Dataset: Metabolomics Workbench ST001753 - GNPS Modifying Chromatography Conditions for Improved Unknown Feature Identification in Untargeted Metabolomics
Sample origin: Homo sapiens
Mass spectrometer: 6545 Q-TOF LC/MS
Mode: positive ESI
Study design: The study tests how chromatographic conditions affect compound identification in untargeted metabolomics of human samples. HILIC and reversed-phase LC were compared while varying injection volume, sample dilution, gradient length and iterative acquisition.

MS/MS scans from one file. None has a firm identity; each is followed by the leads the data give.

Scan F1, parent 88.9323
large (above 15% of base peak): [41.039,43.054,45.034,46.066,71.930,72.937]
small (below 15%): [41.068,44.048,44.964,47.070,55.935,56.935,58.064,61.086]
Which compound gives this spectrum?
Reads as iron adduct ion (FeHO2+).

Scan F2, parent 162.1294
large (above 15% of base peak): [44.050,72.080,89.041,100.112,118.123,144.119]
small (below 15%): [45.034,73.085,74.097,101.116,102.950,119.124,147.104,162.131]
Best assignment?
Losses from the precursor: H2O to 144.119. By mass alone: 100.112 C6H14N+, 72.080 C4H10N+, 44.050 C2H6N+. No formula scored well. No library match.

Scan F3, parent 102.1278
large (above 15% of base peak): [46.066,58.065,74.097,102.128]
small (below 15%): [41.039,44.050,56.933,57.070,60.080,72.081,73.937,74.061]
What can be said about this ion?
[M+H]+ of C6H15N, probably Triethylamine, CCN(CC)CC.
Peak formulas, by exact mass: 41.039 = C3H5+; 44.050 = C2H6N+; 46.066 = C2H8N+; 57.070 = C4H9+; 58.065 = C3H8N+; 72.081 = C4H10N+; 74.097 = C4H12N+; 102.128 = C6H16N+ (precursor)
Ranked candidates for C6H15N [M+H]+: Triethylamine, CCN(CC)CC: 0.80; none of these: 0.20

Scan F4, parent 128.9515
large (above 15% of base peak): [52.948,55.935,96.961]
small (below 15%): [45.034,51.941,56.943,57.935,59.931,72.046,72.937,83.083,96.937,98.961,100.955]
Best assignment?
Reads as inorganic or metal-containing ion.

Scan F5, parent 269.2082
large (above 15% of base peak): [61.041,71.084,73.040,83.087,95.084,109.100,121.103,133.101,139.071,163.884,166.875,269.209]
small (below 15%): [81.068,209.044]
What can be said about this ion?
No formula scored well. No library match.

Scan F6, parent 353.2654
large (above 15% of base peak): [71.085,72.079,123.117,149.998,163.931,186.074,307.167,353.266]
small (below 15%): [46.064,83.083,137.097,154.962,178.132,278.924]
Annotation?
By mass alone: 123.117 C9H15+, 71.085 C5H11+. No formula scored well. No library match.

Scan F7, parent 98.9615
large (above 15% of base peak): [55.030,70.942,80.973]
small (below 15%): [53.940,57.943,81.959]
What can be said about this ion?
Reads as inorganic or metal-containing ion.

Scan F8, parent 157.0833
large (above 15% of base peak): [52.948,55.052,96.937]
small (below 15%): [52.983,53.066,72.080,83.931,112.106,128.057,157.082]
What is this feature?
Reads as inorganic or metal-containing ion.

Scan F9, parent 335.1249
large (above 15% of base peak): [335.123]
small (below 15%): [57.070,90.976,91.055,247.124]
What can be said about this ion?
Best ion formula, uncertain: C19H20NaO4+.

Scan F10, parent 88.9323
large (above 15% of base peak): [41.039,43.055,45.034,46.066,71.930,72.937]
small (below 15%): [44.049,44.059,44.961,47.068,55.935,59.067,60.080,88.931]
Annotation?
Reads as iron adduct ion (FeHO2+).

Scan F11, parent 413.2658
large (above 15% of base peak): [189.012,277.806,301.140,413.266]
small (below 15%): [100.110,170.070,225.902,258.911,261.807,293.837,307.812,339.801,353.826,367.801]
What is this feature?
[M+Na]+ of C24H38O4; a weak lead is Diisooctyl phthalate, CC(C)CCCCCOC(=O)c1ccccc1C(=O)OCCCCCC(C)C or something close to it.

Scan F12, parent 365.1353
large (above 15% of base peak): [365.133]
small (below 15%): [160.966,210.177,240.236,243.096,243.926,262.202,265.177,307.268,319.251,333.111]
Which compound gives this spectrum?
Best ion formula, uncertain: C20H22NaO5+.

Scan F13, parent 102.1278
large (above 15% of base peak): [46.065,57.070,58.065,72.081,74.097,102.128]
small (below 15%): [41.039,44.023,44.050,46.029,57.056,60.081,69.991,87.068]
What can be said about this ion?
[M+H]+ of C6H15N, probably Triethylamine, CCN(CC)CC. Likely class: Organonitrogen compounds.
Peak formulas, by exact mass: 41.039 = C3H5+; 44.050 = C2H6N+; 46.065 = C2H8N+; 57.070 = C4H9+; 58.065 = C3H8N+; 72.081 = C4H10N+; 74.097 = C4H12N+; 102.128 = C6H16N+ (precursor)
Ranked candidates for C6H15N [M+H]+: Triethylamine, CCN(CC)CC: 0.80; none of these: 0.20

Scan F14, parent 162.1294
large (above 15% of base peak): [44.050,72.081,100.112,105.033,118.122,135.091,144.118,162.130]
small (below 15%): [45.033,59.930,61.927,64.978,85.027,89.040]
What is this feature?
Losses from the precursor: H2O to 144.118. By mass alone: 100.112 C6H14N+. No formula scored well. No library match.

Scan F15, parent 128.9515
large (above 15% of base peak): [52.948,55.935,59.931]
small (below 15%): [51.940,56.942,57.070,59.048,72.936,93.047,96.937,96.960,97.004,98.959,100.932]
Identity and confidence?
Reads as inorganic or metal-containing ion.

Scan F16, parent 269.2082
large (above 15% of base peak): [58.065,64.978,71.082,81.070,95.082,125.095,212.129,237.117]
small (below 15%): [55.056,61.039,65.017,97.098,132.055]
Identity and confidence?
By mass alone: 58.065 C3H8N+. No formula scored well. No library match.

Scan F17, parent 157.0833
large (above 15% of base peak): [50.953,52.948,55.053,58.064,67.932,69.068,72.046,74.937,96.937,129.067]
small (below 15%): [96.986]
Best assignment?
By mass alone: 55.053 C4H7+. No formula scored well. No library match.

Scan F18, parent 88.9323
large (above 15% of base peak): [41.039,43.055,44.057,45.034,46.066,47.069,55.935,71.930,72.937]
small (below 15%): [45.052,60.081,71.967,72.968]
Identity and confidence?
Reads as iron adduct ion (FeHO2+).

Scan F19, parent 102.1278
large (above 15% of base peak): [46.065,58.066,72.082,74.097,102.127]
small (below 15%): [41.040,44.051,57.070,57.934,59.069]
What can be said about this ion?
[M+H]+ of C6H15N, probably Triethylamine, CCN(CC)CC.
Peak formulas, by exact mass: 46.065 = C2H8N+; 57.070 = C4H9+; 58.066 = C3H8N+; 74.097 = C4H12N+; 102.127 = C6H16N+ (precursor)
Ranked candidates for C6H15N [M+H]+: Triethylamine, CCN(CC)CC: 0.80; none of these: 0.20

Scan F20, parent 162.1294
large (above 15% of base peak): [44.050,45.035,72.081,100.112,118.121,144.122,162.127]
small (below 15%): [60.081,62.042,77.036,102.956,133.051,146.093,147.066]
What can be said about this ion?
By mass alone: 100.112 C6H14N+, 60.081 C3H10N+, 44.050 C2H6N+. No formula scored well. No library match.

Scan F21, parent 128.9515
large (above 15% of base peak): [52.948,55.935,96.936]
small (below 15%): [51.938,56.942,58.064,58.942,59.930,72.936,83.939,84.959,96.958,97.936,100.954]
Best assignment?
Reads as inorganic or metal-containing ion.

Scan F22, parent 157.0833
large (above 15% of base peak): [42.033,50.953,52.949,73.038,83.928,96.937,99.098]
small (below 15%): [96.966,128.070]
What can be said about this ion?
Reads as inorganic or metal-containing ion.

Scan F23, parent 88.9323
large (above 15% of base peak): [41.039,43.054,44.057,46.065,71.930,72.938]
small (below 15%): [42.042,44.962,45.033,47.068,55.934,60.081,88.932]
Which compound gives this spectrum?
Reads as iron adduct ion (FeHO2+).

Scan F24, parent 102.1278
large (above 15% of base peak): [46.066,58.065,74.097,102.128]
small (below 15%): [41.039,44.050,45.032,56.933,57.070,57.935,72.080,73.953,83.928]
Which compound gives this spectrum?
[M+H]+ of C6H15N, probably Triethylamine, CCN(CC)CC. Likely class: Organonitrogen compounds.
Peak formulas, by exact mass: 41.039 = C3H5+; 44.050 = C2H6N+; 46.066 = C2H8N+; 57.070 = C4H9+; 58.065 = C3H8N+; 72.080 = C4H10N+; 74.097 = C4H12N+; 102.128 = C6H16N+ (precursor)
Ranked candidates for C6H15N [M+H]+: Triethylamine, CCN(CC)CC: 0.80; none of these: 0.20

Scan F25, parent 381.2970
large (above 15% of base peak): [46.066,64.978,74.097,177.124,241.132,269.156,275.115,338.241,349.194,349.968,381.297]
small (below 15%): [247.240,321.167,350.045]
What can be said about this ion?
By mass alone: 74.097 C4H12N+, 46.066 C2H8N+. No formula scored well. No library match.

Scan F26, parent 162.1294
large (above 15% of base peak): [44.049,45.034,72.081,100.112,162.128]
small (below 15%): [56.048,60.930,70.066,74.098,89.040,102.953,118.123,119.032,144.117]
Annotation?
By mass alone: 100.112 C6H14N+, 44.049 C2H6N+. No formula scored well. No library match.

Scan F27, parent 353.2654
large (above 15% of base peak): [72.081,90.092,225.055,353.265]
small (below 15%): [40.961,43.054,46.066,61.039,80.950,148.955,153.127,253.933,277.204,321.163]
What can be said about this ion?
By mass alone: 90.092 C4H12NO+, 72.081 C4H10N+, 43.054 C3H7+. No formula scored well. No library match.

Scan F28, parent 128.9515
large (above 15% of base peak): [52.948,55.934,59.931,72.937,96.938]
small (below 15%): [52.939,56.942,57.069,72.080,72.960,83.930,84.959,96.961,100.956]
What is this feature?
Reads as inorganic or metal-containing ion.

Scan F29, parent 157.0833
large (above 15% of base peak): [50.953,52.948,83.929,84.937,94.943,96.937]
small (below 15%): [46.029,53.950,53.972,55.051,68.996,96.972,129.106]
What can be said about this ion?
Reads as inorganic or metal-containing ion.
